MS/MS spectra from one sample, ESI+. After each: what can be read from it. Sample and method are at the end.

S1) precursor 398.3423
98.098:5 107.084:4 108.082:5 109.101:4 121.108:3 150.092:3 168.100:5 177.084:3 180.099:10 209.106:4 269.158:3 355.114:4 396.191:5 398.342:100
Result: Composition C27H44NO+; not identified further. This scan alone may not settle the call. Eluted at 6.6 min.

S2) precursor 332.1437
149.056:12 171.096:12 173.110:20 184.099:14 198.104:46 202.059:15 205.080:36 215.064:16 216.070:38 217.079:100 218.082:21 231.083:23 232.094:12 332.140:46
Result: Ranked ion formulas (unconfirmed): C17H22N3O2S+ 0.58. The first would be C17H21N3O2S as [M+H]+. Under C17H22N3O2S+: fragment formulas: 231.083 C14H15OS+, 217.079 C12H13N2S+, 215.064 C12H11N2S+, 205.080 C11H13N2S+, 173.110 C8H17N2S+, 171.096 C8H15N2S+. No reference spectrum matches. Eluted at 6.4 min.

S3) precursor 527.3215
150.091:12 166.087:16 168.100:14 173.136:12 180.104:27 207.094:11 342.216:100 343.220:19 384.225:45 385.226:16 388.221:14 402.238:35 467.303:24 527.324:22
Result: Best ion formula, uncertain: C29H43N4O5+. This scan alone may not settle the call. Eluted at 6.7 min.
Annotated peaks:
- 527.324 precursor
- 467.303 C27H39N4O3+
- 402.238 C22H32N3O4+
- 388.221 C21H30N3O4+
- 342.216 C20H28N3O2+
- 168.100 C7H12N4O+•
- 166.087 C9H12NO2+
- 150.091 C9H12NO+

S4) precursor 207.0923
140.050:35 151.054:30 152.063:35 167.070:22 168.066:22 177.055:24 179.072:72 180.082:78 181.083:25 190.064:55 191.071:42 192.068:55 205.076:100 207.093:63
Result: Ion C14H11N2+, likely [M+H]+ of C14H10N2; structure open. Eluted at 6.3 min.

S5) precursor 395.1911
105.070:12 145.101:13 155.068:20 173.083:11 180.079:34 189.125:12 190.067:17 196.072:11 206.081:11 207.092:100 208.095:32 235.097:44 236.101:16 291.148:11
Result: Fragments with one fitting formula: 145.101 C11H13+, 105.070 C8H9+. Formula: undetermined. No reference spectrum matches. Eluted at 6.9 min.

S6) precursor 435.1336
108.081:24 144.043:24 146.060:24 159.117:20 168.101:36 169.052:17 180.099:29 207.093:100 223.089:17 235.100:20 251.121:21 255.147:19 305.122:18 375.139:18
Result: Best ion formula, uncertain: C22H20ClN6O2+. Eluted at 6.1 min.

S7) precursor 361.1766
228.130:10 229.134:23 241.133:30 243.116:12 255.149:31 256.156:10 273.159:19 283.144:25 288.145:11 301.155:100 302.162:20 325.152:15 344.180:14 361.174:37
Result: Ion C19H25N2O5+, likely [M+H]+ of C19H24N2O5; structure open. Eluted at 6.3 min.
Annotated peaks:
- 361.174 precursor
- 302.162 C17H22N2O3+•
- 301.155 C17H21N2O3+
- 288.145 C16H20N2O3+•
- 283.144 C17H19N2O2+
- 273.159 C16H21N2O2+
- 256.156 C16H20N2O+•
- 255.149 C16H19N2O+
- 241.133 C15H17N2O+
- 229.134 C14H17N2O+

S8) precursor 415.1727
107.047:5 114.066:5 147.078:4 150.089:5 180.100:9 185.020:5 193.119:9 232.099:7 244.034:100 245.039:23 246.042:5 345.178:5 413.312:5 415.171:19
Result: Best ion formula, uncertain: C21H28NaO7+. Eluted at 6.0 min.
Annotated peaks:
- 415.171 precursor
- 244.034 C11H9NaO5+•
- 193.119 C10H18NaO2+
- 147.078 C8H12NaO+
- 107.047 C5H8NaO+

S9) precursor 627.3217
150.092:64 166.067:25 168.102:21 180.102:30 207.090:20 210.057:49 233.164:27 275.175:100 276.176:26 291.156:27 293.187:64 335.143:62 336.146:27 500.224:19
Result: Ion C33H47N4O6S+, likely [M+H]+ of C33H46N4O6S; structure open. This scan alone may not settle the call. Eluted at 6.7 min.
Annotated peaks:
- 293.187 C16H25N2O3+
- 291.156 C12H23N2O6+
- 275.175 C16H23N2O2+
- 233.164 C14H21N2O+
- 207.090 C6H15N4O2S+
- 180.102 C10H14NO2+
- 168.102 C9H14NO2+
- 150.092 C9H12NO+

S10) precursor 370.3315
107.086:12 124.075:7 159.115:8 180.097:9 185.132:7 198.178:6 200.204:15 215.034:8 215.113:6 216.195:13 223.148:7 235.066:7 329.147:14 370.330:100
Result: Best ion formula, uncertain: C22H44NO3+. This scan alone may not settle the call. Eluted at 6.0 min.

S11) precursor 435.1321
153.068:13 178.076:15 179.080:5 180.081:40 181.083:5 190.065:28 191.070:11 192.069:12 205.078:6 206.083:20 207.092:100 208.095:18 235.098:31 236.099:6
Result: Ion C22H20ClN6O2+, likely [M+H]+ of C22H19ClN6O2; structure open. Eluted at 6.8 min.
Annotated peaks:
- 235.098 C14H11N4+
- 206.083 C14H10N2+•
- 205.078 C13H14Cl+
- 190.065 C14H8N+
- 180.081 C13H10N+

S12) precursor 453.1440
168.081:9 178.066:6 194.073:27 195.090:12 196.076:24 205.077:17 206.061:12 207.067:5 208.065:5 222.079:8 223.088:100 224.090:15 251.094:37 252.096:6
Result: Tentatively CCCCc1nc(Cl)c(C(=O)O)n1Cc1ccc(-c2ccc(O)cc2-c2nn[nH]n2)cc1 or a related isomer (C22H21ClN6O3, [M+H]+). Class: Benzene and substituted derivatives. Eluted at 6.4 min.
Annotated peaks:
- 206.061 C14H8NO+
- 196.076 C13H10NO+
- 194.073 C11H13ClN+
- 178.066 C13H8N+
- 168.081 C12H10N+
Ranked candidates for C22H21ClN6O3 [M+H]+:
- 0.09 CCCCc1nc(Cl)c(C(=O)O)n1Cc1ccc(-c2ccccc2-c2nn[nH]n2)c(O)c1 (in silico)
- 0.08 CCCCc1nc(Cl)c(C(=O)O)n1Cc1ccc(-c2ccc(O)cc2-c2nn[nH]n2)cc1
- 0.04 CCCCc1nc(Cl)c(C(=O)O)n1Cc1ccc(-c2cc(O)ccc2-c2nn[nH]n2)cc1 (in silico)
- 0.79 other

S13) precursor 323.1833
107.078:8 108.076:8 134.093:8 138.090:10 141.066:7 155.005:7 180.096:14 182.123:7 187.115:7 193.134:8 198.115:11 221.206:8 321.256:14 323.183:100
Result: Composition C16H28NaO5+; not identified further. This ion alone may not settle the call. Eluted at 6.6 min.

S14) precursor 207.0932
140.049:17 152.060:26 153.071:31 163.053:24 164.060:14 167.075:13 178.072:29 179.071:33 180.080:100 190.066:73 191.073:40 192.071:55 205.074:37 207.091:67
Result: Best ion formula, uncertain: C14H11N2+. This spectrum alone may not be enough to confirm it. Eluted at 7.1 min.

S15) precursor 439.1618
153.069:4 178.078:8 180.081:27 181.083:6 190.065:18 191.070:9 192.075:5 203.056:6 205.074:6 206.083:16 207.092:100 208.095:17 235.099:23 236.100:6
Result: Tentatively CC(O)CCc1nc(Cl)c(CO)n1Cc1ccc(-c2ccccc2-c2nn[nH]n2)cc1 or a related isomer (C22H23ClN6O2, [M+H]+). Eluted at 7.0 min.
Annotated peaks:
- 207.092 C14H11N2+
- 206.083 C14H10N2+•
- 205.074 C8H14ClN2O2+
- 203.056 C9H7N4O2+
- 190.065 C14H8N+
- 180.081 C13H10N+
- 153.069 C12H9+
Ranked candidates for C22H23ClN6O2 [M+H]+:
- 0.23 CC(O)CCc1nc(Cl)c(CO)n1Cc1ccc(-c2ccccc2-c2nn[nH]n2)cc1
- 0.06 CCCC(O)c1nc(Cl)c(CO)n1Cc1ccc(-c2ccccc2-c2nn[nH]n2)cc1
- 0.71 other

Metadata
Species: Homo sapiens
Mass spectrometer: maXis
Study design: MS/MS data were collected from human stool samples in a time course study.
Material: stool
Method: maXis instrument, MS/MS
Project: Human Stool Study from Human Stool
